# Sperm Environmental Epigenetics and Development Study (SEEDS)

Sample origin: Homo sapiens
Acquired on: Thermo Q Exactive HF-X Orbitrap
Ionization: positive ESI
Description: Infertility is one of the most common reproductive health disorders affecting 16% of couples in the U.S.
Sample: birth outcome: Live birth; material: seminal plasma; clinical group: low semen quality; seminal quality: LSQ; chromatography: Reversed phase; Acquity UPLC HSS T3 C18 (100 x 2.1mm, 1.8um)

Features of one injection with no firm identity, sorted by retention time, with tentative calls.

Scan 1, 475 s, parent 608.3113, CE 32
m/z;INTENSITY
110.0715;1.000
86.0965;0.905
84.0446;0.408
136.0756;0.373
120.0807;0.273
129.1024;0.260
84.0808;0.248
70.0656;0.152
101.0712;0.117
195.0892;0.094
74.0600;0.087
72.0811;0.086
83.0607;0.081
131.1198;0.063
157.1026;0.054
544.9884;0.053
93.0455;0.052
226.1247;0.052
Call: Ranked ion formulas (unconfirmed): C37H42N3O5+ (score 0.14, explains 86%). Fragments with one fitting formula: 136.0756 C8H10NO+, 120.0807 C8H10N+, 110.0715 C5H8N3+, 86.0965 C5H12N+, 84.0446 C4H6NO+. The spectrum may be mixed.

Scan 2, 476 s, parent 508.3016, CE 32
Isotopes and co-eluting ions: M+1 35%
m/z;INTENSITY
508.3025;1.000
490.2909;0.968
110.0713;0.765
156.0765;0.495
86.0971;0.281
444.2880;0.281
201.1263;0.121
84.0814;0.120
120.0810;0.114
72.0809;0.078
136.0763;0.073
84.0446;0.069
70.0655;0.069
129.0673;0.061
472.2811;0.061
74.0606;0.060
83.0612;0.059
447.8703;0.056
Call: Assigned ions: 490.2909 C26H40N3O6+, 156.0765 C6H10N3O2+, 110.0713 C5H8N3+. Tentative composition C26H42N3O7+.

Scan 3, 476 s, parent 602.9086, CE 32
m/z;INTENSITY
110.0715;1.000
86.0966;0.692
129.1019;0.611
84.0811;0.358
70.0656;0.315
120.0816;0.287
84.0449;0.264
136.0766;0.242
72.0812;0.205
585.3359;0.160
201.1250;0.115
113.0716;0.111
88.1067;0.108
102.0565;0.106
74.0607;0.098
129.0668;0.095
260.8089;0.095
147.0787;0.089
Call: Fragments with one fitting formula: 110.0715 C5H8N3+, 86.0966 C5H12N+, 84.0811 C5H10N+, 84.0449 C4H6NO+, 70.0656 C4H8N+. The spectrum may be mixed.
